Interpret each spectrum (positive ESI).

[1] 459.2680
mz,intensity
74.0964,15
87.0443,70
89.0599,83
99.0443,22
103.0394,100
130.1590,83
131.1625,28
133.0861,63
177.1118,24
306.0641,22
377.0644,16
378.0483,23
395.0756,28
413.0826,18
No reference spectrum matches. Formula: undetermined. Small ions: 130.1590 C8H20N+, 103.0394 C4H7O3+, 99.0443 C5H7O2+, 89.0599 C4H9O2+, 87.0443 C4H7O2+, 74.0964 C4H12N+. Often a marker: 89.0599 (polyethylene glycol unit); isomers are possible. Elutes at 246 s.

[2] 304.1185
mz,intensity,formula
122.0601,4,C7H8NO+
138.0911,5,C8H12NO+
164.0704,9,C9H10NO2+
190.0860,4,
202.0864,2,
202.1223,3,
216.1021,5,C13H14NO2+
230.1163,12,
230.1368,3,
244.0965,3,
258.1112,100,C15H16NO3+
286.1053,17,
304.1172,88,precursor
C16H18NO5+; most likely C16H17NO5 as [M+H]+. No structure assigned. Elutes at 246 s.

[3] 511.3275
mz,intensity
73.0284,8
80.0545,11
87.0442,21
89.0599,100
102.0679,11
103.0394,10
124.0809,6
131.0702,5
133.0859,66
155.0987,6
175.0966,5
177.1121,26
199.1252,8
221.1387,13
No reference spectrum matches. Candidate ion formulas, none certain: C28H47O8+ (80% of fragment height). If C28H47O8+: fragment formulas: 175.0966 C8H15O4+, 131.0702 C6H11O3+, 103.0394 C4H7O3+, 87.0442 C4H7O2+, 73.0284 C3H5O2+. Elutes at 246 s.

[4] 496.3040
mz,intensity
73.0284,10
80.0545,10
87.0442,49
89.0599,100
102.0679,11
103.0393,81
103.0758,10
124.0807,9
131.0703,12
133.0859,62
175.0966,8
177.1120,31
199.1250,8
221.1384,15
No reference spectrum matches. Candidate ion formulas, none certain: C23H47NO8P+ (93% of fragment height). If C23H47NO8P+: peaks explained: 221.1384 C10H21O5+, 177.1120 C8H17O4+, 175.0966 C8H15O4+, 133.0859 C6H13O3+, 131.0703 C6H11O3+, 103.0758 C5H11O2+, 103.0393 C4H7O3+, 89.0599 C4H9O2+, 87.0442 C4H7O2+, 73.0284 C3H5O2+. Elutes at 246 s.

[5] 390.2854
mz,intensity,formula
74.0965,40,
95.0494,23,C6H7O+
97.0652,42,C6H9O+
127.1118,47,C8H15O+
137.0961,40,C9H13O+
155.1067,57,C9H15O2+
169.0860,25,C9H13O3+
223.1695,58,
233.1539,38,
251.1644,58,
269.1747,32,
301.2165,39,C20H29O2+
319.2272,100,C20H31O3+
337.2376,51,C20H33O4+
Ion formula probably C20H40NO6+. This scan alone may not settle the call. Elutes at 247 s.

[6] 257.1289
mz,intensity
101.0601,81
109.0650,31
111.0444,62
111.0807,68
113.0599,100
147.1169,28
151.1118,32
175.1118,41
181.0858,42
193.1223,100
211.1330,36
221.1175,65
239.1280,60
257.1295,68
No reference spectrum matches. Candidate ion formulas, none certain: C15H17N2O2+ (75% of fragment height). Small ions: 147.1169 C11H15+, 113.0599 C6H9O2+, 111.0807 C7H11O+, 111.0444 C6H7O2+, 109.0650 C7H9O+, 101.0601 C5H9O2+. Elutes at 247 s.

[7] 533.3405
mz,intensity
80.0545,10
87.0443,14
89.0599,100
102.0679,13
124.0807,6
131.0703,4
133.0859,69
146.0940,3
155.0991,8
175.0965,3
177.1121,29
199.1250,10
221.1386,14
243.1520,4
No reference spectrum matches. Formula: undetermined. Small ions: 89.0599 C4H9O2+, 87.0443 C4H7O2+. Often a marker: 89.0599 (polyethylene glycol unit); isomers are possible. Elutes at 247 s.

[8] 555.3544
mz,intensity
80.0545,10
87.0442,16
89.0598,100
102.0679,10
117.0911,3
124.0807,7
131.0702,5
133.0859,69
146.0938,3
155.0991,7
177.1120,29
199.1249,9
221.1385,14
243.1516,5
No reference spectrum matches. Formula: undetermined. Small ions: 89.0598 C4H9O2+, 87.0442 C4H7O2+. Often a marker: 89.0598 (polyethylene glycol unit); isomers are possible. Elutes at 249 s.

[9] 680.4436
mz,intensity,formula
73.0285,4,C3H5O2+
81.0700,8,C6H9+
87.0442,15,C4H7O2+
89.0599,100,C4H9O2+
99.0807,18,C6H11O+
113.0963,3,
131.0703,5,C6H11O3+
133.0858,71,C6H13O3+
143.1067,11,C8H15O2+
177.1120,22,C8H17O4+
187.1327,7,C10H19O3+
221.1386,3,
231.1593,6,C12H23O4+
663.4165,12,C30H63O15+
Tentatively OCCOCCOCCOCCOCCOCCOCCCCOCCOCCOCCOCCOCCOCCOCCO or a related isomer (C30H62O15, [M+NH4]+). Likely class: Organooxygen compounds. Elutes at 250 s.
Chance of each structure for C30H62O15 [M+NH4]+: 30% CCOCCOCCOCCOCCOCCOCCOCCOCCOCCOCCOCCOCCOCCOCCO | 17% OCCOCCOCCOCCOCCOCCOCCCCOCCOCCOCCOCCOCCOCCOCCO | 53% something else

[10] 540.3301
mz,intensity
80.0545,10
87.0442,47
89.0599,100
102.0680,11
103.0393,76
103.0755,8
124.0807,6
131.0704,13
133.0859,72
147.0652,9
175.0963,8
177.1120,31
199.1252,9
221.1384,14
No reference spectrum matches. Candidate ion formulas, none certain: C25H51NO9P+ (93% of fragment height). If right, neutral C25H50NO9P, [M+H]+. If C25H51NO9P+: main product ions: 221.1384 C10H21O5+, 177.1120 C8H17O4+, 175.0963 C8H15O4+, 147.0652 C6H11O4+, 133.0859 C6H13O3+, 131.0704 C6H11O3+, 103.0755 C5H11O2+, 103.0393 C4H7O3+, 89.0599 C4H9O2+, 87.0442 C4H7O2+. Elutes at 251 s.

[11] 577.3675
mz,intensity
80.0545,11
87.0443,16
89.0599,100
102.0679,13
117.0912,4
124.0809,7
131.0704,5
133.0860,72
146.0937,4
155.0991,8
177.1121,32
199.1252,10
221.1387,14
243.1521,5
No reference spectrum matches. Formula: undetermined. Small ions: 89.0599 C4H9O2+, 87.0443 C4H7O2+. Often a marker: 89.0599 (polyethylene glycol unit); isomers are possible. Elutes at 252 s.

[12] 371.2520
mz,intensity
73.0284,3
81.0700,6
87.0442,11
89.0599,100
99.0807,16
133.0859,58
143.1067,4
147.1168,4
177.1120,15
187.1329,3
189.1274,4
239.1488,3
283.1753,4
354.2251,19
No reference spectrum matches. Formula: undetermined. Losses from the precursor: NH3 to 354.2251. Small ions: 99.0807 C6H11O+, 89.0599 C4H9O2+, 87.0442 C4H7O2+, 81.0700 C6H9+. Often a marker: 89.0599 (polyethylene glycol unit); isomers are possible. Elutes at 252 s.

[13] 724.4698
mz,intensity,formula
73.0284,4,
81.0700,7,C6H9+
87.0442,16,C4H7O2+
89.0599,100,C4H9O2+
99.0807,16,C6H11O+
113.0963,4,
131.0702,5,C6H11O3+
133.0858,68,C6H13O3+
143.1067,7,C8H15O2+
177.1120,21,C8H17O4+
187.1327,6,C10H19O3+
221.1383,4,
231.1593,5,C12H23O4+
707.4425,9,C32H67O16+
Ion formula probably C32H70NO16+. Elutes at 253 s.
Chance of each structure for C32H66O16 [M+NH4]+: 11% OCCOCCOCCOCCOCCOCCOCCOCCCCOCCOCCOCCOCCOCCOCCOCCO (in silico) | 4% CCOCCOCCOCCOCCOCCOCCOCCOCCOCCOCCOCCOCCOCCOCCOCCO | 85% something else

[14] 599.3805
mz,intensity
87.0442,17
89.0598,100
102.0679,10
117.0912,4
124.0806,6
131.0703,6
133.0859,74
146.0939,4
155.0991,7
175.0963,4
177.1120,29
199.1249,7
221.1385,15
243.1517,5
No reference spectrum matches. Formula: undetermined. Small ions: 89.0598 C4H9O2+, 87.0442 C4H7O2+. Often a marker: 89.0598 (polyethylene glycol unit); isomers are possible. Elutes at 254 s.

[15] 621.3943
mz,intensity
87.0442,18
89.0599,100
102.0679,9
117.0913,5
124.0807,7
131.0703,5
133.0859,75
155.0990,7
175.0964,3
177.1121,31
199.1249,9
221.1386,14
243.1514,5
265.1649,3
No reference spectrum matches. Formula: undetermined. Small ions: 89.0599 C4H9O2+, 87.0442 C4H7O2+. Often a marker: 89.0599 (polyethylene glycol unit); isomers are possible. Elutes at 255 s.

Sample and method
Study organism: Cyanobacteria
MS platform: Q Exactive
Preparation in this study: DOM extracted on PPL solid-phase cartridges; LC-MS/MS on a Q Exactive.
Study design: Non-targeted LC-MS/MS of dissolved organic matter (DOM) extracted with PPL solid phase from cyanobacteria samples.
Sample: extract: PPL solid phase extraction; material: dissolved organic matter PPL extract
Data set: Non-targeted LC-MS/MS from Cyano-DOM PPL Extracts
